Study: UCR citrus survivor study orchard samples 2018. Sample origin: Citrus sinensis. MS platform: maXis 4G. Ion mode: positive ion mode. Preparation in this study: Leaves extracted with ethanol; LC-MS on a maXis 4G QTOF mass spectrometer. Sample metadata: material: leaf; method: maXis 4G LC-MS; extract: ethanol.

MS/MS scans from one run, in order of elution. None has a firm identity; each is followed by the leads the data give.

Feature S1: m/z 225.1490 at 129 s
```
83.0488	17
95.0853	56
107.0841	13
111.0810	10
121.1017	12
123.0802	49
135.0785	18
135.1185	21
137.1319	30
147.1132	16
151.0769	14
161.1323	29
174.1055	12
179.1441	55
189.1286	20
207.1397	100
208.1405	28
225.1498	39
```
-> Composition C13H21O3+; not identified further. This scan alone may not settle the call. Estimated probability 0.96.
Fragment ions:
  225.1498 = precursor
  189.1286 = C13H17O+ (2 H2O lost)
  179.1441 = C12H19O+ (CH2O2 lost)
  161.1323 = C12H17+ (CH2O2 + H2O lost)
  137.1319 = C10H17+ (C3H4O3 lost)
  123.0802 = C8H11O+
  121.1017 = C9H13+
  111.0810 = C7H11O+
  95.0853 = C7H11+
  83.0488 = C5H7O+

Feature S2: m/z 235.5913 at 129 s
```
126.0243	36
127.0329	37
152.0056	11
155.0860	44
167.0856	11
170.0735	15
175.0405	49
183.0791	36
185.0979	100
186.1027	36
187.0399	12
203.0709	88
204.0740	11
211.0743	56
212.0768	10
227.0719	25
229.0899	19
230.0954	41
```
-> Formula: undetermined. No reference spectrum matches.

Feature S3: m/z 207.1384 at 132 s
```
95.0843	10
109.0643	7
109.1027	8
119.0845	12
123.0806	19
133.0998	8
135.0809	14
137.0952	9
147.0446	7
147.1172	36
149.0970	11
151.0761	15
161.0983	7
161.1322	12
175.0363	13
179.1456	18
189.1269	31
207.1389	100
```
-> Composition C13H19O2+; not identified further. This scan alone may not settle the call. Estimated probability 0.98.
Candidates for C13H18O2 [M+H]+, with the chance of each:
  CC1=CCC2(O1)C(C)=CC(=O)CC2(C)C 0.12
  C=CCC1C(=O)C2CCC1(C)C(C=O)C2 0.03
  something else 0.85
Fragment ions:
  207.1389 = precursor
  189.1269 = C13H17O+ (H2O lost)
  161.1322 = C12H17+ (CH2O2 lost)
  151.0761 = C9H11O2+ (C4H8 lost)
  149.0970 = C10H13O+ (C3H6O lost)
  147.1172 = C11H15+ (C2H4O2 lost)
  135.0809 = C9H11O+ (C4H8O lost)
  123.0806 = C8H11O+ (C5H8O lost)
  109.0643 = C7H9O+ (C6H10O lost)
